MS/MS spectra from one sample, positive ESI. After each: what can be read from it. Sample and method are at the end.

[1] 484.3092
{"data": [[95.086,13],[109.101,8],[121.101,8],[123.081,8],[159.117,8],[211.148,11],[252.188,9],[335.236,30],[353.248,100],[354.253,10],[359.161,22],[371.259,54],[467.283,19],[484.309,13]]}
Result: Losses from the precursor: NH3 to 467.283. By mass alone: 159.117 C12H15+, 123.081 C8H11O+, 121.101 C9H13+, 109.101 C8H13+, 95.086 C7H11+. Formula: undetermined. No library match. Elutes at 3.8 min.

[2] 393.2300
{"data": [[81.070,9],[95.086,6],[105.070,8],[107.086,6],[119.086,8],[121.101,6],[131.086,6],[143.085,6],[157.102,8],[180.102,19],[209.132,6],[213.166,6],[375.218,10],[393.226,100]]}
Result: By mass alone: 157.102 C12H13+, 143.085 C11H11+, 131.086 C10H11+, 121.101 C9H13+, 119.086 C9H11+, 107.086 C8H11+, 105.070 C8H9+, 95.086 C7H11+, 81.070 C6H9+. Candidate ion formulas, none certain: C23H29N4O2+, score 0.41. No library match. Elutes at 3.9 min.

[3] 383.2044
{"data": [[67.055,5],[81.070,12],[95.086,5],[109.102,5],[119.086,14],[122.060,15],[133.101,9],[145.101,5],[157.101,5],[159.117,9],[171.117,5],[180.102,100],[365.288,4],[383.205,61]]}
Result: By mass alone: 171.117 C13H15+, 159.117 C12H15+, 145.101 C11H13+, 133.101 C10H13+, 122.060 C7H8NO+, 119.086 C9H11+, 109.102 C8H13+, 81.070 C6H9+. Formula: undetermined. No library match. Elutes at 4.0 min.

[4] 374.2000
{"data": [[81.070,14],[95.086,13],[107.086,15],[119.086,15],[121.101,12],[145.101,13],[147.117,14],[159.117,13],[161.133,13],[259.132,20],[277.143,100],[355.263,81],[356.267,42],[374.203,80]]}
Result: Likely formula C20H30O5 ([M+Na]+, ion C20H30NaO5+). The selected precursor is its M+1 isotope peak. Elutes at 4.0 min.

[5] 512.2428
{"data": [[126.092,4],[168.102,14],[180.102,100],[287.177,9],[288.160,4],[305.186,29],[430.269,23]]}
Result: Candidate ion formulas, none certain: C24H38N3O7S+, score 0.23. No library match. Elutes at 4.1 min.

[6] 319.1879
{"data": [[58.066,6],[91.054,22,"C7H7+"],[93.070,1,"C7H9+"],[95.086,2,"C7H11+"],[107.086,2,"C8H11+"],[109.101,1,"C8H13+"],[121.101,2,"C9H13+"],[147.117,1,"C11H15+"],[159.117,1,"C12H15+"],[171.117,1,"C13H15+"],[228.196,12],[272.206,1],[301.181,2],[319.188,100,"C17H28NaO4+ precursor"]]}
Result: Tentative composition C17H28NaO4+. Elutes at 4.1 min.

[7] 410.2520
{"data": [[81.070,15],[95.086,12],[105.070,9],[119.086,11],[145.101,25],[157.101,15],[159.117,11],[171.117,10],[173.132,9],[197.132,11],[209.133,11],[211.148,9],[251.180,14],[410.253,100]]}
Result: By mass alone: 171.117 C13H15+, 159.117 C12H15+, 157.101 C12H13+, 145.101 C11H13+, 119.086 C9H11+, 105.070 C8H9+, 95.086 C7H11+, 81.070 C6H9+. Candidate ion formulas, none certain: C22H36NO6+, score 0.33. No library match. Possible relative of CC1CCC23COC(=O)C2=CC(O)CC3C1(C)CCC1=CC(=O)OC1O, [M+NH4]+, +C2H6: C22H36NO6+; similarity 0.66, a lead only. Elutes at 4.2 min.

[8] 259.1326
{"data": [[81.070,41,"C6H9+"],[105.070,19,"C8H9+"],[131.085,19,"C10H11+"],[136.112,17],[145.101,18,"C11H13+"],[147.118,19,"C11H15+"],[157.101,32,"C12H13+"],[171.117,36,"C13H15+ loss of C3H4O3"],[185.132,17,"C14H17+ loss of C2H2O3"],[213.164,100],[231.138,17,"C15H19O2+ loss of CO"],[241.122,20,"C16H17O2+ loss of H2O"],[241.158,21],[259.134,66,"C16H19O3+ precursor"]]}
Result: Composition C16H19O3+; not identified further. Elutes at 4.2 min.
Candidates for C16H18O3 [M+H]+, with the chance of each: Pelubiprofen, CC(C(=O)O)c1ccc(C=C2CCCCC2=O)cc1 (17%); something else (83%)

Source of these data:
Organism or sample type: Rattus norvegicus
Mass spectrometer: Q Exactive
Preparation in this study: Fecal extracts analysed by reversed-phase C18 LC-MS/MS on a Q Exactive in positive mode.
Treatment: prebiotic diet
Setting: chronic disruption of rhythms
Material: feces
Project: ONR Primary - Rat - fecal
Accession: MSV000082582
